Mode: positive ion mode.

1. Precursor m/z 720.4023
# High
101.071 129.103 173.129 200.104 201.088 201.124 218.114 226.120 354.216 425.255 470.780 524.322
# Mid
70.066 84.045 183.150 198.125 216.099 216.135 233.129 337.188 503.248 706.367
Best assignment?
By mass alone: 129.103 C6H13N2O+, 101.071 C4H9N2O+, 84.045 C4H6NO+. RT 210 s.

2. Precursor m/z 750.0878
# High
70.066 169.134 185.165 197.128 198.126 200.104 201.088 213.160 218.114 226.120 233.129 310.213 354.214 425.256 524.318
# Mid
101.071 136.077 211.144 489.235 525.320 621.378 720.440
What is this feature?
By mass alone: 101.071 C4H9N2O+. RT 212 s.

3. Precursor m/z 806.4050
# High
245.112 489.232
# Mid
120.078 129.100 136.075 [C8H10NO+] 169.095 217.132 [C13H17N2O+] 219.147 246.114 247.142 316.164 318.178 392.181 415.229 490.232 534.307 560.268 562.302 804.428 806.403 [precursor]
# Low
248.146 296.158
What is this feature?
Tentatively CC(NC(=O)C(NC(=O)C(N)Cc1ccccc1)C(C)C)C(=O)N1CCCC1C(=O)NC(Cc1ccccc1)C(=O)N1CCCC1C(=O)NC(CCC(=O)O)C(=O)O or a related isomer (C41H55N7O10, [M+H]+). Likely class: Carboxylic acids and derivatives. Estimated probability 0.58. RT 224 s.
Chance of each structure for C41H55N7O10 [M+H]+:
- CC(NC(=O)C(NC(=O)C(N)Cc1ccccc1)C(C)C)C(=O)N1CCCC1C(=O)NC(Cc1ccccc1)C(=O)N1CCCC1C(=O)NC(CCC(=O)O)C(=O)O 58%
- not listed 42%

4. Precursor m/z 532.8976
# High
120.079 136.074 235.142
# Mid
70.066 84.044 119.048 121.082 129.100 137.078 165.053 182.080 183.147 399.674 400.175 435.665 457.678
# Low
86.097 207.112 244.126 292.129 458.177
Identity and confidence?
By mass alone: 84.044 C4H6NO+, 70.066 C4H8N+. RT 227 s.

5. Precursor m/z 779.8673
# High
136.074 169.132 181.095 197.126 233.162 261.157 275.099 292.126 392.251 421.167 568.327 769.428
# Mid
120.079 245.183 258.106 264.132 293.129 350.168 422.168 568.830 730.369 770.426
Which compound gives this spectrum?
No annotation. RT 229 s.

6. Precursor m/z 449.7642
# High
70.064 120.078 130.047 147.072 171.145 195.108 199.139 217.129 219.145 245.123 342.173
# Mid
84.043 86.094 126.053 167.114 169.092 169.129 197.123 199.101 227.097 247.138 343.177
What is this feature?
By mass alone: 84.043 C4H6NO+, 70.064 C4H8N+. RT 244 s.

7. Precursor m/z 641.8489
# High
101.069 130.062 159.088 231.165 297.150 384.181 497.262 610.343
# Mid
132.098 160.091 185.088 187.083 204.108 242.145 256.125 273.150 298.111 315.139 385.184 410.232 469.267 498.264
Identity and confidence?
No confident match or formula. RT 257 s.

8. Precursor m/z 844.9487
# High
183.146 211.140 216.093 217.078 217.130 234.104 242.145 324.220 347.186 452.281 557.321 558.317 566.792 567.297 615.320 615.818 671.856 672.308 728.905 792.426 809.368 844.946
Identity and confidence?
No annotation. RT 258 s.

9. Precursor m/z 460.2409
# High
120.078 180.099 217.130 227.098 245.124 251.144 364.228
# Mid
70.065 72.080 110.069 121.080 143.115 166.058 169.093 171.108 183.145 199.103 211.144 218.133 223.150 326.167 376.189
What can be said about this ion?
By mass alone: 72.080 C4H10N+, 70.065 C4H8N+. RT 269 s.

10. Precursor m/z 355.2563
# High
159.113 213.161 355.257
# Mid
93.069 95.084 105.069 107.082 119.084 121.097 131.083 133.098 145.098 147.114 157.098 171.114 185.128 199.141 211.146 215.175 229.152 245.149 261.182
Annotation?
By mass alone: 121.097 C4H13N2O2+. RT 274 s.

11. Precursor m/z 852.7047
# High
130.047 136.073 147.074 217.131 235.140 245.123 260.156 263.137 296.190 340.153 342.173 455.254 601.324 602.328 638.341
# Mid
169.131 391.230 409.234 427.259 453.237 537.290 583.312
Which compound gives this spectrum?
Unknown. RT 277 s.

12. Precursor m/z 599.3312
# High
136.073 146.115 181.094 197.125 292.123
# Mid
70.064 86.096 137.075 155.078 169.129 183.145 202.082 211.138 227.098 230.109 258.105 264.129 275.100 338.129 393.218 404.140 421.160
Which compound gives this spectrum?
By mass alone: 86.096 C5H12N+, 70.064 C4H8N+. RT 280 s.

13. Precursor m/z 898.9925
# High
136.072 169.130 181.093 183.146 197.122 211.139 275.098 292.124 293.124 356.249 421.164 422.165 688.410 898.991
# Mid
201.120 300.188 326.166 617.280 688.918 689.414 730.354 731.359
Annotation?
Unknown. RT 281 s.

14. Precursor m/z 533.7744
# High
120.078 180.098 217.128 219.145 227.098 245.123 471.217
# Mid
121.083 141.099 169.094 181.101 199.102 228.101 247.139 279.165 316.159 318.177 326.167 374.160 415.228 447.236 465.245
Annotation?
No confident match or formula. RT 287 s.

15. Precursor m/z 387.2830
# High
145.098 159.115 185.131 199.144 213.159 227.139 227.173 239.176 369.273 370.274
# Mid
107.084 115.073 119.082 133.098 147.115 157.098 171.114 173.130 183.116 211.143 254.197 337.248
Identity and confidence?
Mass differences fit H2O to 369.273. Candidate ion formulas, none certain: C20H39N2O5+ (46% of fragment height). The first would be C20H38N2O5 as [M+H]+. If C20H39N2O5+: peaks explained: 369.273 C20H37N2O4+, 337.248 C19H33N2O3+, 239.176 C13H23N2O2+, 227.139 C11H19N2O3+, 213.159 C11H21N2O2+, 211.143 C11H19N2O2+, 199.144 C10H19N2O2+, 183.116 C14H15+, 119.082 C4H11N2O2+. RT 357 s.

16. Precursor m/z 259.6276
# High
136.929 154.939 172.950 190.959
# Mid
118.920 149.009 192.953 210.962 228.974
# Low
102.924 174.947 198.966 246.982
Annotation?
Reads as inorganic or metal-containing ion. Estimated probability 0.80. RT 397 s.

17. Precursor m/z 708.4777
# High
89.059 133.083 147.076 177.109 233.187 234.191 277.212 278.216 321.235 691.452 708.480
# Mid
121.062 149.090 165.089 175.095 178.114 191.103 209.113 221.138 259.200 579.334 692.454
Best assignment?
Mass differences fit NH3 to 691.452. By mass alone: 89.059 C4H9O2+. RT 403 s.

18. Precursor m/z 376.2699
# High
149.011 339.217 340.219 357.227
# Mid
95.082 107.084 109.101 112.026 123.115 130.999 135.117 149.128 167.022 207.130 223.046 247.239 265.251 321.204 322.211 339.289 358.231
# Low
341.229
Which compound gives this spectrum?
By mass alone: 149.128 C6H17N2O2+, 135.117 C10H15+, 109.101 C8H13+, 107.084 C8H11+. RT 487 s.

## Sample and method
Organism: Mus musculus
Acquired on: impact
Method: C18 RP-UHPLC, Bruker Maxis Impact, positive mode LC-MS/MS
